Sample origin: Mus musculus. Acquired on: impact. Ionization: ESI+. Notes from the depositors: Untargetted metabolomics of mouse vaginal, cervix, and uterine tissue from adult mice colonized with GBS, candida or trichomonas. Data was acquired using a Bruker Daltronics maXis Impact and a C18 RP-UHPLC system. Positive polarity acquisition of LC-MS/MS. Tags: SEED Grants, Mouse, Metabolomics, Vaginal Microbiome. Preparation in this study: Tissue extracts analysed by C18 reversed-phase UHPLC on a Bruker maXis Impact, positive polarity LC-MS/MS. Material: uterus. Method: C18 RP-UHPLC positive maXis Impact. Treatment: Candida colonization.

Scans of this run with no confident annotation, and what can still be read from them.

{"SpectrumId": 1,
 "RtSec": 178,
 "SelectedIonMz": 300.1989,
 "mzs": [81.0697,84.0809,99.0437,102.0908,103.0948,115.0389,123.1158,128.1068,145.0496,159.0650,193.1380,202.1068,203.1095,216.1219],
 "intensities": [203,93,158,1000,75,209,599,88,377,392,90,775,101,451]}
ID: Likely magnesium adduct ion: MgC12H31NO4Na+.

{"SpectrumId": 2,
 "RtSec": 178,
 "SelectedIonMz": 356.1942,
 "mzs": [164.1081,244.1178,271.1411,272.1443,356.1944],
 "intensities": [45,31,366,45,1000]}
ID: Likely formula C18H27N3O3 ([M+Na]+, ion C18H27N3NaO3+). Another ion of the same compound would help confirm this.

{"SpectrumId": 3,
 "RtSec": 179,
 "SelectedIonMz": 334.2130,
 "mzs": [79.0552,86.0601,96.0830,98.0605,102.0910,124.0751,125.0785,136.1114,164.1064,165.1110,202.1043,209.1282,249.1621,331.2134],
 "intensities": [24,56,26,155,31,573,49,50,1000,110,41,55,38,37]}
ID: Likely formula C18H27N3O3 ([M+H]+, ion C18H28N3O3+).
Fragment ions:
  86.0601 C4H8NO+
  98.0605 C5H8NO+
  124.0751 C7H10NO+
  136.1114 C9H14N+
  164.1064 C10H14NO+
  209.1282 C11H17N2O2+
Ranked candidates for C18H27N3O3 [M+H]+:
  O=C1CCCN1C=CCC(CCN1CCCC1=O)N1CCCC1=O (in silico): 0.07
  O=C1CCCN1C1CC(N2CCCC2=O)CC(N2CCCC2=O)C1 (in silico): 0.03
  not listed: 0.90

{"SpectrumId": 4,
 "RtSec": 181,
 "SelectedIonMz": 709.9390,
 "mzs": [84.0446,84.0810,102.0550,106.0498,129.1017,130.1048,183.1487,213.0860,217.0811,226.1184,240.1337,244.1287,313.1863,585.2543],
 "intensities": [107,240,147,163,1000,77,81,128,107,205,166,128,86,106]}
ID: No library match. No formula scored well. Low-mass fragments fit 102.0550 C4H8NO2+, 84.0810 C5H10N+, 84.0446 C4H6NO+. Commonly read as 84.0810 (lysine or pipecolate immonium), though other structures fit.

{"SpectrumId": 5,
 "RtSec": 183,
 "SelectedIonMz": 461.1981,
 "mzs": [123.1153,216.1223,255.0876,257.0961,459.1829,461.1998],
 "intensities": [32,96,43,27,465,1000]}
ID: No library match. Tentative formulas, best first: C26H29N4O2S+ (100% of fragment height).

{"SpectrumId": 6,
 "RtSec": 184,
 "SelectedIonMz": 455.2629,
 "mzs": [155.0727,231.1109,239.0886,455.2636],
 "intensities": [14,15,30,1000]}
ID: Best ion formula, uncertain: C22H40NaO8+. A better scan would help confirm this.

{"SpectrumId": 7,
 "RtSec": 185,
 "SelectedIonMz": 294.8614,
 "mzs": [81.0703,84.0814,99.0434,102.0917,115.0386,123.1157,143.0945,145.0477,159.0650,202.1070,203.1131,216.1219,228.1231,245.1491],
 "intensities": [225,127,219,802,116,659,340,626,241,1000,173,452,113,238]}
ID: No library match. No formula scored well. Low-mass fragments fit 84.0814 C5H10N+, 81.0703 C6H9+.

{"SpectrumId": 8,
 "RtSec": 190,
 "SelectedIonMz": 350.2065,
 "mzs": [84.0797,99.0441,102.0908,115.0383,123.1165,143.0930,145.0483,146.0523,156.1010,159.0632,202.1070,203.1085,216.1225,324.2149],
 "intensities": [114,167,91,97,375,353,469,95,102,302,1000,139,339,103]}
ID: Likely formula C18H27N3O4 ([M+H]+, ion C18H28N3O4+). A better scan would help confirm this.
Fragment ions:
  84.0797 C5H10N+
  99.0441 C5H7O2+
  102.0908 C5H12NO+
  115.0383 C5H7O3+
  123.1165 C9H15+
  145.0483 C6H9O4+
  156.1010 C8H14NO2+
  159.0632 C7H11O4+
  202.1070 C9H16NO4+
  216.1225 C10H18NO4+
Ranked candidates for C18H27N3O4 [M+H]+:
  Leu-Ala-Phe, CC(C)CC(N)C(=O)NC(C)C(=O)NC(Cc1ccccc1)C(=O)O: 0.06
  Phe-Ala-Ile, CCC(C)C(NC(=O)C(C)NC(=O)C(N)Cc1ccccc1)C(=O)O: 0.06
  Phe-Ile-Ala, CCC(C)C(NC(=O)C(N)Cc1ccccc1)C(=O)NC(C)C(=O)O: 0.04
  Ala-Phe-Leu, CC(C)CC(NC(=O)C(Cc1ccccc1)NC(=O)C(C)N)C(=O)O: 0.04
  Phe-Leu-Ala, CC(C)CC(NC(=O)C(N)Cc1ccccc1)C(=O)NC(C)C(=O)O: 0.04
  not listed: 0.76

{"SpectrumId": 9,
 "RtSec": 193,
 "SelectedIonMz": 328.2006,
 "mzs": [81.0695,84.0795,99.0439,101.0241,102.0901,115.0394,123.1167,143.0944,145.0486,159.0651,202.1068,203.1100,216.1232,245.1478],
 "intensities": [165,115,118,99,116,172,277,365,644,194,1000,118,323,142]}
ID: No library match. No formula scored well. Low-mass fragments fit 123.1167 C9H15+, 84.0795 C5H10N+.

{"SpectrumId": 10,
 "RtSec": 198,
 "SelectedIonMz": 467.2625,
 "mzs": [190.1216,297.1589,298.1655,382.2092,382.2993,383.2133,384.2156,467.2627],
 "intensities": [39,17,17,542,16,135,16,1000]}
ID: Best ion formula, uncertain: C24H36N4NaO4+.
Fragment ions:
  190.1216 C12H16NO+
  467.2627 C24H36N4NaO4+ precursor
Ranked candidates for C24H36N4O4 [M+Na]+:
  CCCNC(=O)N(C)CC1Oc2ncc(C3=CCCC3)cc2C(=O)N(C(C)CO)CC1C: 0.07
  CC(C)NC(=O)N1CCC(CC(=O)O)C(CCN2CC3CC(C2)c2cccc(=O)n2C3)C1: 0.04
  not listed: 0.89

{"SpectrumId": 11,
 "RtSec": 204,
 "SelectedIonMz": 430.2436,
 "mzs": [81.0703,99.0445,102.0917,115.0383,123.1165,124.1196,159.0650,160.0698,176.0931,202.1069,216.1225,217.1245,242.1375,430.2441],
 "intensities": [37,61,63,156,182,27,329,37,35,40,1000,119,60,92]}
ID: Likely COC(=O)CCC(=O)OCCN1C(C)(C)CC(OC(=O)CCC(=O)OC)CC1(C)C (C21H35NO8, [M+H]+). Likely class: Carboxylic acids and derivatives.
Fragment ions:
  99.0445 C5H7O2+
  102.0917 C5H12NO+
  115.0383 C5H7O3+ (*C(=O)CCC(=O)OC)
  123.1165 C9H15+
  159.0650 C7H11O4+ (*CCOC(=O)CCC(=O)OC)
  202.1069 C9H16NO4+
  216.1225 C10H18NO4+
  242.1375 C12H20NO4+
  430.2441 C21H36NO8+ precursor
Ranked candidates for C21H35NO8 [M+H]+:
  COC(=O)CCC(=O)OCCN1C(C)(C)CC(OC(=O)CCC(=O)OC)CC1(C)C: 0.78
  not listed: 0.22

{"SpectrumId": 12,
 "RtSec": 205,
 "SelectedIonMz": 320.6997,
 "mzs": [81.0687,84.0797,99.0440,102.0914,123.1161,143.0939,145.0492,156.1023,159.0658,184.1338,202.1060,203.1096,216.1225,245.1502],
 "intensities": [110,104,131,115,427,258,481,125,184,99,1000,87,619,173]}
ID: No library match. No formula scored well. Low-mass fragments fit 84.0797 C5H10N+.

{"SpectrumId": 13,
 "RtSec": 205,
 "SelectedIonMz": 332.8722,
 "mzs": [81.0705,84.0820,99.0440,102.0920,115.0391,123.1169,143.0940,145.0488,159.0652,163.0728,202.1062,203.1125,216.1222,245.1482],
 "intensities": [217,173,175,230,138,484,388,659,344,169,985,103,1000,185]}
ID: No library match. No formula scored well. Low-mass fragments fit 123.1169 C9H15+, 81.0705 C6H9+.

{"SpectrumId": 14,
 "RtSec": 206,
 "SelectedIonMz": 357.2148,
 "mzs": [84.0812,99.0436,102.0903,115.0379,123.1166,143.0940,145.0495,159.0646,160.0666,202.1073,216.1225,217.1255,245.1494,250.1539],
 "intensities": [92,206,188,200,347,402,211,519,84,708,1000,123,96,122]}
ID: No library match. No formula scored well. Low-mass fragments fit 123.1166 C9H15+, 84.0812 C5H10N+.

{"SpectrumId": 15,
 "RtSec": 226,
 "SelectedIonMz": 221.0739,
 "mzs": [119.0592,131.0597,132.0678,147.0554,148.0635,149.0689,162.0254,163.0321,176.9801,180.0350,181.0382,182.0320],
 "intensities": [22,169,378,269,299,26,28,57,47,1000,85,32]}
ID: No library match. Tentative formulas, best first: C11H13N2OS+ (81% of fragment height). If right, neutral C11H12N2OS, [M+H]+. Assuming C11H13N2OS+: main product ions: 163.0321 C8H7N2S+, 147.0554 C8H7N2O+, 131.0597 C8H7N2+.

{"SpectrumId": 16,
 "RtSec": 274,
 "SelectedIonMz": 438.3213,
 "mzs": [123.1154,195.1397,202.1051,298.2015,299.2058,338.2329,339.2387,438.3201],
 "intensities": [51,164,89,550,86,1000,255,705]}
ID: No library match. Tentative formulas, best first: C25H44NO5+ (88% of fragment height).

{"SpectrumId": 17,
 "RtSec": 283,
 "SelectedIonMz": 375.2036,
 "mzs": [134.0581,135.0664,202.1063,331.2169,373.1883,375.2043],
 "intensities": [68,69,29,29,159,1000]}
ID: Best ion formula, uncertain: C24H27N2O2+. A better scan would help confirm this.
Fragment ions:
  134.0581 C8H8NO+
  331.2169 C23H27N2+ loss of CO2
  375.2043 C24H27N2O2+ precursor
Ranked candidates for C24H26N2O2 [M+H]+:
  1,5-di(piperidin-1-yl)anthracene-9,10-dione, O=C1c2cccc(N3CCCCC3)c2C(=O)c2cccc(N3CCCCC3)c21: 0.07
  1,8-di(piperidin-1-yl)anthracene-9,10-dione, O=C1c2cccc(N3CCCCC3)c2C(=O)c2c1cccc2N1CCCCC1: 0.04
  not listed: 0.89

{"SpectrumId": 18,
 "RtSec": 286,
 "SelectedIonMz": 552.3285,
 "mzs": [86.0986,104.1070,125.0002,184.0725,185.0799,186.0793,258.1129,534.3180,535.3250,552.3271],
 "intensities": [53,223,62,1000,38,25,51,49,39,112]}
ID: A weak lead: LPC 18:2;O2, C26H50NO9P, [M+H]+.
Fragment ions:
  104.1070 C5H14NO+
  125.0002 C2H6O4P+
  258.1129 C15H16NO3+
  534.3180 C26H49NO8P+ loss of H2O
  552.3271 C26H51NO9P+ precursor

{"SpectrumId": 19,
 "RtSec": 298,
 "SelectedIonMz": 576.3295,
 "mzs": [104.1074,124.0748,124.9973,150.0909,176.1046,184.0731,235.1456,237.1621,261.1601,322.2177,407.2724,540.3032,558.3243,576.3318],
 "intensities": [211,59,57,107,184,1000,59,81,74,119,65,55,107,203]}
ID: A weak lead: LPC 20:4;O2, C28H50NO9P, [M+H]+.
Fragment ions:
  104.1074 C5H14NO+
  124.0748 C7H10NO+
  124.9973 C2H6O4P+
  150.0909 C9H12NO+
  176.1046 C11H14NO+
  322.2177 C15H32NO6+
  540.3032 C28H47NO7P+ loss of 2 H2O
  576.3318 C28H51NO9P+ precursor

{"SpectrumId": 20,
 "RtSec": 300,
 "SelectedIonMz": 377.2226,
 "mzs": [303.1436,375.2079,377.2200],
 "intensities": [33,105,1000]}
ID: Best ion formula, uncertain: C24H29N2O2+. A better scan would help confirm this.

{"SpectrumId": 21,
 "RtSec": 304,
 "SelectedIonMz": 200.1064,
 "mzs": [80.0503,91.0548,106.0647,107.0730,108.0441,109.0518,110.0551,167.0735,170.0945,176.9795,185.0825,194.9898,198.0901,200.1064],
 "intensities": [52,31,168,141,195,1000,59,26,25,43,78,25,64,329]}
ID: [M+H]+ of C13H13NO; a weak lead is 3-(4-methylanilino)phenol, Cc1ccc(Nc2cccc(O)c2)cc1 or something close to it. Likely class: Benzene and substituted derivatives.
Fragment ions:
  80.0503 C5H6N+
  106.0647 C7H8N+ loss of C6H6O
  108.0441 C6H6NO+ loss of C7H8
  200.1064 C13H14NO+ precursor

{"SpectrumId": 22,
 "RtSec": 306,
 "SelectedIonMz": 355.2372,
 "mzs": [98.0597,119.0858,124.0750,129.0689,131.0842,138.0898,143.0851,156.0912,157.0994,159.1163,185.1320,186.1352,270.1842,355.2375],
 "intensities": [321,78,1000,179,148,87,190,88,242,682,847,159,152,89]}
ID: Best ion formula, uncertain: C22H31N2O2+.
Fragment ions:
  98.0597 C5H8NO+
  119.0858 C9H11+
  124.0750 C7H10NO+
  129.0689 C10H9+
  131.0842 C10H11+
  138.0898 C8H12NO+
  143.0851 C11H11+
  157.0994 C12H13+
  159.1163 C12H15+
  185.1320 C14H17+
  270.1842 C18H24NO+ loss of C4H7NO
  355.2375 C22H31N2O2+ precursor

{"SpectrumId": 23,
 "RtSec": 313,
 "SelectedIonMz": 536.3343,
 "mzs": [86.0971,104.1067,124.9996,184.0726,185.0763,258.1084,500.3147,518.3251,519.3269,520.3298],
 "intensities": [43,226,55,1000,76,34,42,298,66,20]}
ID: Likely formula C26H50NO8P ([M+H]+, ion C26H51NO8P+). Likely class: Glycerophospholipids.
Fragment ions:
  86.0971 C5H12N+
  104.1067 C5H14NO+
  124.9996 C2H6O4P+
  518.3251 C26H49NO7P+ loss of H2O

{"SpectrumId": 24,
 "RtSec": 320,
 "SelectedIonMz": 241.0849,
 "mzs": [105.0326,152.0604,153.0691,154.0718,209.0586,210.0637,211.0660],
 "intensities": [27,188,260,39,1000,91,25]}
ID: Likely Methyl 2-benzoylbenzoate, COC(=O)c1ccccc1C(=O)c1ccccc1 (C15H12O3, [M+H]+).
Fragment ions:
  153.0691 C12H9+ loss of C3H4O3
  209.0586 C14H9O2+ loss of CH4O
Ranked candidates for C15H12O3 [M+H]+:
  Methyl 2-benzoylbenzoate, COC(=O)c1ccccc1C(=O)c1ccccc1: 0.78
  not listed: 0.22

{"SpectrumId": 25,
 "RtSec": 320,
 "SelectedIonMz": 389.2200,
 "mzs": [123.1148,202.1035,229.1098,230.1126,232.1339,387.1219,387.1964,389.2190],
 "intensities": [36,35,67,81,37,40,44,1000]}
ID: Best ion formula, uncertain: C23H30N2NaO2+. A better scan would help confirm this.
Fragment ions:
  230.1126 C12H17NNaO2+
  232.1339 C14H18NO2+
  389.2190 C23H30N2NaO2+ precursor

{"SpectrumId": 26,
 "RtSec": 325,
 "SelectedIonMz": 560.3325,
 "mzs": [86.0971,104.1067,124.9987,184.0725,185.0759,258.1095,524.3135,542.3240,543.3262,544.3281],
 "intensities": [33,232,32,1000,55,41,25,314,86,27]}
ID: Likely formula C28H50NO8P ([M+H]+, ion C28H51NO8P+). Likely class: Glycerophospholipids.
Fragment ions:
  104.1067 C5H14NO+
  542.3240 C28H49NO7P+ loss of H2O

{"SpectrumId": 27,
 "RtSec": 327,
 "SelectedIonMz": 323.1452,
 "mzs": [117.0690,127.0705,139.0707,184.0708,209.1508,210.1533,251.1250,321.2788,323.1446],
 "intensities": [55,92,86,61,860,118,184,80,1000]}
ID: Best ion formula, uncertain: C15H24NaO6+.
Fragment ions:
  117.0690 C9H9+
  127.0705 C5H12NaO2+
  139.0707 C6H12NaO2+
  323.1446 C15H24NaO6+ precursor
Ranked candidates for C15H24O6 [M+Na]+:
  2-[2-(2-prop-2-enoyloxypropoxy)propoxy]propyl prop-2-enoate, C=CC(=O)OCC(C)OCC(C)OCC(C)OC(=O)C=C: 0.18
  C=CC(=O)OC(C)COCC(C)OCC(C)OC(=O)C=C: 0.11
  not listed: 0.71

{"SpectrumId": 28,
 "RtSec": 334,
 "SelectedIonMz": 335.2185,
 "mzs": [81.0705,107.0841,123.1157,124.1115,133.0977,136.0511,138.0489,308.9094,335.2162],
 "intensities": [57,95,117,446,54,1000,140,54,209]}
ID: Best ion formula, uncertain: C20H31O4+. A better scan would help confirm this.
Fragment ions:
  81.0705 C6H9+
  107.0841 C8H11+
  123.1157 C9H15+
  335.2162 C20H31O4+ precursor

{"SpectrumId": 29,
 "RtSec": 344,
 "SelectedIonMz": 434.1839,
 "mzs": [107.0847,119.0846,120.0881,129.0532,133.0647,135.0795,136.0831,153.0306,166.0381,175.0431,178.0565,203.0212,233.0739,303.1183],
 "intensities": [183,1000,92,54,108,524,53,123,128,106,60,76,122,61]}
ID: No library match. No formula scored well.
